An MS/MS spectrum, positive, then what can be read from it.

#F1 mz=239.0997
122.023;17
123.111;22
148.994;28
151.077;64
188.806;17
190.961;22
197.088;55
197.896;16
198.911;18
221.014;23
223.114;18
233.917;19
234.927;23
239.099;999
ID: The ion is C9H16N2NaO4+. Another ion of the same compound would help confirm this. tR 28 s.

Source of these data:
Source: Homo sapiens
MS platform: maXis
Study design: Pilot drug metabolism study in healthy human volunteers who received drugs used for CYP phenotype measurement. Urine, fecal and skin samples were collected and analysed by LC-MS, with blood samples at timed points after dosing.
Material: urine
Clinical group: healthy
Project: DrugMetabolism
MassIVE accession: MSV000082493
